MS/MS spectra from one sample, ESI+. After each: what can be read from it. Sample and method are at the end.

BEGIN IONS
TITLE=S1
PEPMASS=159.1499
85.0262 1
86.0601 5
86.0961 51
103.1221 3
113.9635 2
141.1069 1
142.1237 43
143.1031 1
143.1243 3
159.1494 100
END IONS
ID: Losses from the precursor: NH3 to 142.1237. [M+H]+ of C8H18N2O; best candidate, uncertain: C3:0 Cadaverine, CCC(=O)NCCCCCN. This scan alone may not settle the call. Confidence 0.61. It comes off at 35 s.
Ranked candidates for C8H18N2O [M+H]+: 61% C3:0 Cadaverine, CCC(=O)NCCCCCN | 39% not listed

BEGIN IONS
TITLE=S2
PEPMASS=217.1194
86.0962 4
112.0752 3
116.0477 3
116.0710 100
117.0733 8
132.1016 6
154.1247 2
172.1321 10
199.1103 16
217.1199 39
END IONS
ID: Ion C9H17N2O4+, likely [M+H]+ of C9H16N2O4; structure open. Likely class: Carboxylic acids and derivatives. This scan alone may not settle the call. Confidence 0.76. It comes off at 36 s.

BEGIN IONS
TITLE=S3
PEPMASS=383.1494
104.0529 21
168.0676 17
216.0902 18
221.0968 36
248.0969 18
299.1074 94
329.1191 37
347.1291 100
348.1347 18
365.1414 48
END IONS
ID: Losses from the precursor: 2 H2O to 347.1291, C6H10O5 to 221.0968. Tentative composition C14H27N2O8S+. Confidence 0.64. It comes off at 36 s.
Ranked candidates for C14H26N2O8S [M+H]+: 11% CSCCC(NCC(=O)C(O)C(O)C(O)CO)C(=O)NC(C)C(=O)O (in silico) | 89% not listed

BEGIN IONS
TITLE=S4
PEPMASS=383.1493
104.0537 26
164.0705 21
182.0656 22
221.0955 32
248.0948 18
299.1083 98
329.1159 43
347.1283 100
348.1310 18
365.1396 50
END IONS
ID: Losses from the precursor: H2O to 365.1396, 2 H2O to 347.1283, 3 H2O to 329.1159, C6H10O5 to 221.0955. Tentative composition C14H27N2O8S+. Confidence 0.64. It comes off at 37 s.
Ranked candidates for C14H26N2O8S [M+H]+: 11% CSCCC(NCC(=O)C(O)C(O)C(O)CO)C(=O)NC(C)C(=O)O (in silico) | 89% not listed

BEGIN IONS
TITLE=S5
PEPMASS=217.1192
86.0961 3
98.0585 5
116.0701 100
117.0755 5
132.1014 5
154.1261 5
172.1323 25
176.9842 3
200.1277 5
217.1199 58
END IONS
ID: Ion C9H17N2O4+, likely [M+H]+ of C9H16N2O4; structure open. Likely class: Carboxylic acids and derivatives. Confidence 0.82. It comes off at 37 s.

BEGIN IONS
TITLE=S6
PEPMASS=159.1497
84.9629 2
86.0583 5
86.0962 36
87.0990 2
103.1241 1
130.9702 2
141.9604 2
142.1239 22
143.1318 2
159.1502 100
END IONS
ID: Losses from the precursor: NH3 to 142.1239. [M+H]+ of C8H18N2O; best candidate, uncertain: C3:0 Cadaverine, CCC(=O)NCCCCCN. This scan alone may not settle the call. Confidence 0.61. It comes off at 37 s.
Ranked candidates for C8H18N2O [M+H]+: 61% C3:0 Cadaverine, CCC(=O)NCCCCCN | 39% not listed

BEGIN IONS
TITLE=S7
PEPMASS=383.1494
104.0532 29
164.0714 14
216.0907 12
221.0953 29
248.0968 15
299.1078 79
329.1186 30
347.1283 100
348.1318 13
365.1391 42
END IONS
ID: Losses from the precursor: H2O to 365.1391, 2 H2O to 347.1283, C6H10O5 to 221.0953. Tentative composition C14H27N2O8S+. Confidence 0.64. It comes off at 38 s.
Ranked candidates for C14H26N2O8S [M+H]+: 11% CSCCC(NCC(=O)C(O)C(O)C(O)CO)C(=O)NC(C)C(=O)O (in silico) | 89% not listed

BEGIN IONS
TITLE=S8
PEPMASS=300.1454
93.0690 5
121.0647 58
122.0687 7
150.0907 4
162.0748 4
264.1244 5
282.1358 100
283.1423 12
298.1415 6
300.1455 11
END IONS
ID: Tentative composition C14H22NO6+. This scan alone may not settle the call. It comes off at 38 s.

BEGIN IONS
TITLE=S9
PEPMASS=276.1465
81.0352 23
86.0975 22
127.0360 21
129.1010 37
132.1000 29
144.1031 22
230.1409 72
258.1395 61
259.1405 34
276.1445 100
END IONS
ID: Losses from the precursor: CH2O2 to 230.1409, C5H8O4 to 144.1031. The ion is C12H22NO6+. This scan alone may not settle the call. It comes off at 39 s.

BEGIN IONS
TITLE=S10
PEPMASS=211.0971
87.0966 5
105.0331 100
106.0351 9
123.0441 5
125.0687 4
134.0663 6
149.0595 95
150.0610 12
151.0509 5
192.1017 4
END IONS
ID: Ion C11H15O4+, likely [M+H]+ of C11H14O4; structure open. This scan alone may not settle the call. Confidence 0.90. It comes off at 39 s.
Ranked candidates for C11H14O4 [M+H]+: 35% 2-(2-Hydroxyethoxy)ethyl benzoate, O=C(OCCOCCO)c1ccccc1 | 14% 2-(methoxymethoxy)ethyl benzoate, COCOCCOC(=O)c1ccccc1 | 51% not listed

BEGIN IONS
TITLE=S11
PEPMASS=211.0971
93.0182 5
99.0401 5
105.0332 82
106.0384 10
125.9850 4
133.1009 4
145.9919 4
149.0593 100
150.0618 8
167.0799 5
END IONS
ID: Ion C11H15O4+, likely [M+H]+ of C11H14O4; structure open. This scan alone may not settle the call. Confidence 0.90. It comes off at 40 s.
Ranked candidates for C11H14O4 [M+H]+: 35% 2-(2-Hydroxyethoxy)ethyl benzoate, O=C(OCCOCCO)c1ccccc1 | 14% 2-(methoxymethoxy)ethyl benzoate, COCOCCOC(=O)c1ccccc1 | 51% not listed

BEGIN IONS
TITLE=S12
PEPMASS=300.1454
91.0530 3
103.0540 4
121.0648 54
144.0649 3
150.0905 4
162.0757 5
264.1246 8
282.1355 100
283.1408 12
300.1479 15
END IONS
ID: Losses from the precursor: H2O to 282.1355. Tentative composition C14H22NO6+. This scan alone may not settle the call. It comes off at 40 s.

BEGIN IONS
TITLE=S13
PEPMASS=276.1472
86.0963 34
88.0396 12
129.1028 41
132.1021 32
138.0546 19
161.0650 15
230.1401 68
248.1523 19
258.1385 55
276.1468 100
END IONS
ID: Losses from the precursor: CO to 248.1523. Small ions: 132.1021 C6H14NO2+, 129.1028 C6H13N2O+, 88.0396 C3H6NO2+, 86.0963 C5H12N+. It comes off at 41 s.

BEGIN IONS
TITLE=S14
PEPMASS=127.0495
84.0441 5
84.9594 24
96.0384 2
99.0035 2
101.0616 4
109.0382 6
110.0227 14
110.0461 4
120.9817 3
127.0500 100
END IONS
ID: Losses from the precursor: NH3 to 110.0227, H2O to 109.0382, HNCO to 84.0441. Small ions: 84.0441 C4H6NO+. It comes off at 41 s.

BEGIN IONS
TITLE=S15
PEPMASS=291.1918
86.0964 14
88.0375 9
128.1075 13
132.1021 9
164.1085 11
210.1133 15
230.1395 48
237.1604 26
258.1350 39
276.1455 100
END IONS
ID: Losses from the precursor: 3 H2O to 237.1604. Small ions: 132.1021 C6H14NO2+, 128.1075 C7H14NO+, 86.0964 C5H12N+. It comes off at 43 s.

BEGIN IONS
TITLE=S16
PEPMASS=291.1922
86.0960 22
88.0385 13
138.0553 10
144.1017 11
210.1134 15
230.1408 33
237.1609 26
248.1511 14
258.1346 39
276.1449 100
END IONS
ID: Losses from the precursor: 3 H2O to 237.1609. Small ions: 86.0960 C5H12N+. It comes off at 44 s.

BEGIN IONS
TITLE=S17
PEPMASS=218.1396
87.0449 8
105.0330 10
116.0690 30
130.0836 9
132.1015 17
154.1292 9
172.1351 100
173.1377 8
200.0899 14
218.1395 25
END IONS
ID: The ion is C10H20NO4+. It comes off at 44 s.

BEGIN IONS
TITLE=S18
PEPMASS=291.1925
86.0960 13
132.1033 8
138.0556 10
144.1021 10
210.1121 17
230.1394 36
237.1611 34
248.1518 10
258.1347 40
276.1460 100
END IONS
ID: Losses from the precursor: 3 H2O to 237.1611. Small ions: 144.1021 C7H14NO2+, 86.0960 C5H12N+. It comes off at 45 s.

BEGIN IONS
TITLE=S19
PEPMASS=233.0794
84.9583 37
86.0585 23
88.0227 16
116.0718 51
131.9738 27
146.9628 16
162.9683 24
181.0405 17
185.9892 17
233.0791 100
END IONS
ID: The ion is C11H14NaO4+. This ion alone may not settle the call. Some main peaks are unassigned, so the spectrum may be mixed. It comes off at 45 s.

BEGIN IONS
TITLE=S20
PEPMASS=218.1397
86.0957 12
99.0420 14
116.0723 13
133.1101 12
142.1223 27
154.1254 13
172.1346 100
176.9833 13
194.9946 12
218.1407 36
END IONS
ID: Losses from the precursor: CH2O2 to 172.1346. The ion is C10H20NO4+. It comes off at 45 s.

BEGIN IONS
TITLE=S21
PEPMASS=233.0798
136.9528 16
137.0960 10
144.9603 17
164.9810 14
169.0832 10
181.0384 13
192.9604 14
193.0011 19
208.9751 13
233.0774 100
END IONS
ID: Tentative composition C11H14NaO4+. This ion alone may not settle the call. It comes off at 46 s.

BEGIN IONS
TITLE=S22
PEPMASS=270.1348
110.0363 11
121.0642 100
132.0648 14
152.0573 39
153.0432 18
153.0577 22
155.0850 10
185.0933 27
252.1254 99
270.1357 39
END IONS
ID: Ion C13H20NO5+, likely [M+H]+ of C13H19NO5; structure open. This scan alone may not settle the call. Confidence 0.73. It comes off at 46 s.

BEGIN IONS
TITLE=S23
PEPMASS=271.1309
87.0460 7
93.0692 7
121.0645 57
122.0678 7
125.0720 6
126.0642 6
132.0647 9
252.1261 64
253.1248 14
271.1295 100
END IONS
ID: Small ions: 93.0692 C7H9+. It comes off at 46 s.

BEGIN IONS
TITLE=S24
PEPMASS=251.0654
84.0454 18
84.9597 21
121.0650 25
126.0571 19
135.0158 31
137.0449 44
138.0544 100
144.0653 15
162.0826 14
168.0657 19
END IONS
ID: Small ions: 144.0653 C6H10NO3+, 121.0650 C8H9O+. It comes off at 47 s.

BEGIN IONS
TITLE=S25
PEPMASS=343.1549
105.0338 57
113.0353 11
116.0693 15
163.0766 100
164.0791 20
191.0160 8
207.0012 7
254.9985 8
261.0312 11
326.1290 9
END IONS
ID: Likely Di(propylene glycol) dibenzoate, CC(COCC(C)OC(=O)c1ccccc1)OC(=O)c1ccccc1 or a close isomer (C20H22O5, [M+H]+). Confidence 0.74. It comes off at 47 s.
Ranked candidates for C20H22O5 [M+H]+: 45% Di(propylene glycol) dibenzoate, CC(COCC(C)OC(=O)c1ccccc1)OC(=O)c1ccccc1 | 20% 2-(2-benzoyloxypropoxy)propyl benzoate, CC(COC(=O)c1ccccc1)OCC(C)OC(=O)c1ccccc1 | 10% 3-(3-benzoyloxypropoxy)propyl benzoate, O=C(OCCCOCCCOC(=O)c1ccccc1)c1ccccc1 | 25% not listed

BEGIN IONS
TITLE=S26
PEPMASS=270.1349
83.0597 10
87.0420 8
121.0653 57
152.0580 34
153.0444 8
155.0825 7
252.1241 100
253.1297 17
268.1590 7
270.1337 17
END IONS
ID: Losses from the precursor: H2O to 252.1241. Ion C13H20NO5+, likely [M+H]+ of C13H19NO5; structure open. This scan alone may not settle the call. Confidence 0.71. It comes off at 47 s.

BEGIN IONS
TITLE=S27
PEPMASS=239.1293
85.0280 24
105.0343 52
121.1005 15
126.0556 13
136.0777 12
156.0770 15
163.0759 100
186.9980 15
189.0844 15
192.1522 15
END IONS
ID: The ion is C13H19O4+. This scan alone may not settle the call. It comes off at 47 s.

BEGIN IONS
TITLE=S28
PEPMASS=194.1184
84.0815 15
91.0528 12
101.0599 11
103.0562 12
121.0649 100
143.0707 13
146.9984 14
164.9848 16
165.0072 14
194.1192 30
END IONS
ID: Ion C11H16NO2+, likely [M+H]+ of C11H15NO2; structure open. Confidence 0.77. It comes off at 48 s.

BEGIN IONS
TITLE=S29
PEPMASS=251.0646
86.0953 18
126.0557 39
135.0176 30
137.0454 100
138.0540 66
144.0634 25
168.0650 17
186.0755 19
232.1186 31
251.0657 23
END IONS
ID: Small ions: 126.0557 C6H8NO2+. It comes off at 48 s.

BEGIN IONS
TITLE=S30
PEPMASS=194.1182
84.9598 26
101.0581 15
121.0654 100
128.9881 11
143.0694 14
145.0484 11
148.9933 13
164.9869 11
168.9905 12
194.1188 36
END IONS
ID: The ion is C11H16NO2+. It comes off at 48 s.

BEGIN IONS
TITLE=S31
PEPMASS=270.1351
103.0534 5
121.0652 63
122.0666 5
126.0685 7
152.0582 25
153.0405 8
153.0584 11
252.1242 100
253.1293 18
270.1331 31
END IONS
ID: Losses from the precursor: H2O to 252.1242. Ion C13H20NO5+, likely [M+H]+ of C13H19NO5; structure open. This scan alone may not settle the call. Confidence 0.71. It comes off at 49 s.

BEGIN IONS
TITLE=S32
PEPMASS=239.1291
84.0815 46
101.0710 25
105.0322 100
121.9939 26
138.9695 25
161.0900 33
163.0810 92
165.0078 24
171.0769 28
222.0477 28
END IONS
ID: Small ions: 84.0815 C5H10N+. It comes off at 49 s.

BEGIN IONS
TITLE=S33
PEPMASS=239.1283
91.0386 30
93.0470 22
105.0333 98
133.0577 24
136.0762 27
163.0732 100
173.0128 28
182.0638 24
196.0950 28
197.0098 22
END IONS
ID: Tentative composition C13H19O4+. Some main peaks are unassigned, so the spectrum may be mixed. It comes off at 50 s.

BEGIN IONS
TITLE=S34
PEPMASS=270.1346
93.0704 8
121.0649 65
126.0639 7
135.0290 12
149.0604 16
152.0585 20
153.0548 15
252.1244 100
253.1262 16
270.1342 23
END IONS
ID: Losses from the precursor: H2O to 252.1244. The ion is C13H20NO5+. This scan alone may not settle the call. Confidence 0.91. It comes off at 51 s.

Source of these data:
Sample origin: Homo sapiens
Instrument: maXis
Sample: extract: ethanol extraction; recent antibiotic use: <1 month; clinical group: rotavirus vaccine non-responder; material: stool
Dataset: CMI - UVA Fecal Metabolomics 10.11.2018
